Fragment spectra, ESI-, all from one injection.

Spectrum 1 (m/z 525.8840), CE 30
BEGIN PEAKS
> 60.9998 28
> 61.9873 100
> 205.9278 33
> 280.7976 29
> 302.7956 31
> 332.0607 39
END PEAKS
Reads as inorganic or metal-containing ion. RT 3.9 min.

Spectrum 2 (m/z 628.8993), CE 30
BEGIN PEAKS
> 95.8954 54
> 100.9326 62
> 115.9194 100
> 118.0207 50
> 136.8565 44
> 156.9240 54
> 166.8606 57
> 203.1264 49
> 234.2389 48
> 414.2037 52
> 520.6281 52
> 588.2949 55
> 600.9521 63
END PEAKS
Reads as inorganic or metal-containing ion. RT 3.9 min.

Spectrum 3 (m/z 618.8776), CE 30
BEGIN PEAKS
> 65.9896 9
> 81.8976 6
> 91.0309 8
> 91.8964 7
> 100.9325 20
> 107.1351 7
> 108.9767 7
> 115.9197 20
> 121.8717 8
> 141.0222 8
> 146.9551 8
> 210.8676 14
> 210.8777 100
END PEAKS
Reads as inorganic or metal-containing ion. RT 3.9 min.

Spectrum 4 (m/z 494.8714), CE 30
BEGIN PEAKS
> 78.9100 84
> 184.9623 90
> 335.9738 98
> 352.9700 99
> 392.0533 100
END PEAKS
Reads as inorganic or metal-containing ion. RT 3.9 min.

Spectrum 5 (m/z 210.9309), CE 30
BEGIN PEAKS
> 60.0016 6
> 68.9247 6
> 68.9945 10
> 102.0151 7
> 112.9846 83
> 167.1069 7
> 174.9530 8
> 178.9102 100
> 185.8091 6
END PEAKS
Reads as inorganic or metal-containing ion. The spectrum may be mixed. RT 3.9 min.

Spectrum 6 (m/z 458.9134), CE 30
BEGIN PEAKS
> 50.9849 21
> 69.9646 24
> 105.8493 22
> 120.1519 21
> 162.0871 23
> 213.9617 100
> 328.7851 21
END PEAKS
Reads as inorganic or metal-containing ion. The spectrum may be mixed. RT 3.9 min.

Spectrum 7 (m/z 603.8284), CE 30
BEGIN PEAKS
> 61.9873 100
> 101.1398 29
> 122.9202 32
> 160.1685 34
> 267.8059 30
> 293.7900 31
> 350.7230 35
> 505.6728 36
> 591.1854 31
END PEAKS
Reads as inorganic or metal-containing ion. RT 3.9 min.

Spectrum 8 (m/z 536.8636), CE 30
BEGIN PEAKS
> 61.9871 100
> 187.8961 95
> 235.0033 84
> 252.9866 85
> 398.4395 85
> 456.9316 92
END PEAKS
Reads as inorganic or metal-containing ion. RT 3.9 min.

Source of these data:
Instrument: Thermo Q Exactive HF-X Orbitrap
Run type: pooled QC
Method: reversed phase C30, polarity switching
This injection: sec fraction: QC Pool; chromatography: Reversed phase; Thermo Accucore C30 (150 x 2.1 mm, 2.6 µm); sample source: Plasma VLDL Fraction; material: Blood (plasma)
Title: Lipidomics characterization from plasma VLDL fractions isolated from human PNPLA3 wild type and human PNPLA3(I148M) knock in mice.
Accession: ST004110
